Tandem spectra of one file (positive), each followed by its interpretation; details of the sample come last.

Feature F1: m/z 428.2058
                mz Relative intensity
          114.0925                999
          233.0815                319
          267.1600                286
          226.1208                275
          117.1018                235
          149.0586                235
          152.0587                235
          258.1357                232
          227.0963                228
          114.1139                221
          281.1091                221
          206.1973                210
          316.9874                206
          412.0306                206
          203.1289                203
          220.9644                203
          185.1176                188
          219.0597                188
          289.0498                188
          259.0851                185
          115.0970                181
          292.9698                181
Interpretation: By mass alone: 117.1018 C5H13N2O+. No confident formula. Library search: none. RT 1.3 min.

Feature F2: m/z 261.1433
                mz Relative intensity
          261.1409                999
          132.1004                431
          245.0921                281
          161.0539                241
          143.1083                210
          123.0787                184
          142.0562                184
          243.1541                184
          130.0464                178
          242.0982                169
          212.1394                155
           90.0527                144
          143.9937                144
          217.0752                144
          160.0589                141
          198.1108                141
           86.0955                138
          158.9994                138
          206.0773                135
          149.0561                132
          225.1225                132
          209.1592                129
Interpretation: Losses from the precursor: 2 H2O to 225.1225, C5H7NO3 to 132.1004. By mass alone: 86.0955 C5H12N+. Commonly read as 86.0955 (leucine or isoleucine immonium), though other structures fit. No confident formula. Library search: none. RT 1.6 min.

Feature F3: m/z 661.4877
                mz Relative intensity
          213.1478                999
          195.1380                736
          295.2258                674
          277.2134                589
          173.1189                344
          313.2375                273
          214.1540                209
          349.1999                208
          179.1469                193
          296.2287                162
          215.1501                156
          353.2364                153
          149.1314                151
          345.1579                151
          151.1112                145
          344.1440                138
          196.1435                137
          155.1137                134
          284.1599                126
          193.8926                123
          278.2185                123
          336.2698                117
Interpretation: Ion formula probably C36H69O10+. This ion alone may not settle the call. RT 4.3 min.

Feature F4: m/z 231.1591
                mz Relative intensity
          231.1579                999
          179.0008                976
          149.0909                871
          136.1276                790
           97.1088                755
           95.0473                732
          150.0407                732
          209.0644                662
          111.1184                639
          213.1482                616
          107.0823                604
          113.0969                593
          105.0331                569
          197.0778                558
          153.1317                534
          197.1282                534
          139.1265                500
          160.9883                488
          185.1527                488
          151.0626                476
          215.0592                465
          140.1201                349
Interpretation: Ion formula probably C12H23O4+. The call may need more than this one scan. Some main peaks are unassigned, so the spectrum may be mixed. RT 4.8 min.

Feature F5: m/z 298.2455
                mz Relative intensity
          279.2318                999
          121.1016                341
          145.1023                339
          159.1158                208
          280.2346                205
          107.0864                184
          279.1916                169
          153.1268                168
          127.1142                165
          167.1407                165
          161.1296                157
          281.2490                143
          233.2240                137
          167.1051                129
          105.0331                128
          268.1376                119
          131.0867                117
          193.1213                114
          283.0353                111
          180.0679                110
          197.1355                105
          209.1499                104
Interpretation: No confident formula. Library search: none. RT 5.0 min.

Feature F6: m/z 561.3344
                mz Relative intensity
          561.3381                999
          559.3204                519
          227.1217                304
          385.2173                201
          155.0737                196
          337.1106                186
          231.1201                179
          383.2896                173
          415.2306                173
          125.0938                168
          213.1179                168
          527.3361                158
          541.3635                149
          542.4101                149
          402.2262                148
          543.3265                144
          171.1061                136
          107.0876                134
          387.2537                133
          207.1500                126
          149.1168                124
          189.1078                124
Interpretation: By mass alone: 149.1168 C7H17O3+. No confident formula. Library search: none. RT 5.1 min.

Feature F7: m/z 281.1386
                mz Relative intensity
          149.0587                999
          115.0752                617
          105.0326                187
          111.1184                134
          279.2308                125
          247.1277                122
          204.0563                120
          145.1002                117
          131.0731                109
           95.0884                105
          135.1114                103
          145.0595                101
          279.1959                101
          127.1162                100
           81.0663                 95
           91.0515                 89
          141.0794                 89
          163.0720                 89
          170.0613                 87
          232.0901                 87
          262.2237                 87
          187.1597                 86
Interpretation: Likely formula C15H20O5 ([M+H]+, ion C15H21O5+). RT 5.1 min.

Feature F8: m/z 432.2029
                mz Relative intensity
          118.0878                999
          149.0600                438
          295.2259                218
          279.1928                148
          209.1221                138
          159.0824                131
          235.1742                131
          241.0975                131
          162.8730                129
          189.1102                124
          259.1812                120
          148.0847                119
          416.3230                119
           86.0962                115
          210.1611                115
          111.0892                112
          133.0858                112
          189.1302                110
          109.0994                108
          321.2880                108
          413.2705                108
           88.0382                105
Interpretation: By mass alone: 86.0962 C5H12N+. No confident formula. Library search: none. RT 5.5 min.

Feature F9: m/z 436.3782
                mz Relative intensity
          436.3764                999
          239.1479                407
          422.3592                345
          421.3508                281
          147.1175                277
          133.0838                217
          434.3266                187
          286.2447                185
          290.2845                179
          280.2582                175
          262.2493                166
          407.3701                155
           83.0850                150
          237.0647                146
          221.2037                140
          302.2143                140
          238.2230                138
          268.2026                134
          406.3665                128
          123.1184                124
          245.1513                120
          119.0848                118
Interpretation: Losses from the precursor: CH2O to 406.3665. By mass alone: 147.1175 C11H15+, 119.0848 C9H11+, 83.0850 C6H11+. No confident formula. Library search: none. RT 7.9 min.

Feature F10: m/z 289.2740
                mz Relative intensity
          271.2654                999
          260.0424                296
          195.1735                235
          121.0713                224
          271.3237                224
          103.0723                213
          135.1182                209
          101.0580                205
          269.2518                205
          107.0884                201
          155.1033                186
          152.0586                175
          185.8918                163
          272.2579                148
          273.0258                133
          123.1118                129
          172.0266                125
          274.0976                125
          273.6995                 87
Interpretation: Ion formula probably C17H37O3+. This ion alone may not settle the call. Some main peaks are unassigned, so the spectrum may be mixed. RT 7.9 min.

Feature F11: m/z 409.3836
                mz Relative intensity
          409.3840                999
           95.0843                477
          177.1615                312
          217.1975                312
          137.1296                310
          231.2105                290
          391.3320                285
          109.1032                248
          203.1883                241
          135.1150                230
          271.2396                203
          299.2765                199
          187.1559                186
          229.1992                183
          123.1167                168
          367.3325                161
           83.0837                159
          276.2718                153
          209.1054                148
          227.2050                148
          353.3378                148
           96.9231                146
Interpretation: Ion formula probably C30H49+. Some main peaks are unassigned, so the spectrum may be mixed. RT 9.3 min.

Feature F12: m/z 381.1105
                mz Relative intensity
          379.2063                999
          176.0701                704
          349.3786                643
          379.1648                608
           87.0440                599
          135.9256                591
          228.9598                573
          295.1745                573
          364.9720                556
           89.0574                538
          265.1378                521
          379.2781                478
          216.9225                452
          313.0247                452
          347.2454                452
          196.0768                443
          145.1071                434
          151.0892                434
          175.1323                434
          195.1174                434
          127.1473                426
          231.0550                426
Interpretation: By mass alone: 127.1473 C9H19+, 87.0440 C4H7O2+. No confident formula. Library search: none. RT 9.8 min.

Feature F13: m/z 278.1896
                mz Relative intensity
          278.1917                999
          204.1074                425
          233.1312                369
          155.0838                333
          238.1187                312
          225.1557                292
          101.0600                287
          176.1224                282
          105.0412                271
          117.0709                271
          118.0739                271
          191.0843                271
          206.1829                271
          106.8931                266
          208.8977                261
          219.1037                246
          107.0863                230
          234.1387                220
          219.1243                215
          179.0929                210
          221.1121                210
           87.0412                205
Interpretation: Composition C20H24N+; not identified further. A better scan would help confirm this. Some main peaks are unassigned, so the spectrum may be mixed. RT 9.9 min.

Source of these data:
Sample origin: Homo sapiens
MS platform: maXis
Preparation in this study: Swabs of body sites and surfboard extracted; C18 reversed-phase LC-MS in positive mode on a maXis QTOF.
This injection: method: C18 reversed phase, positive mode, maXis; material: skin swab: Head
Title: Surferbiome Ireland
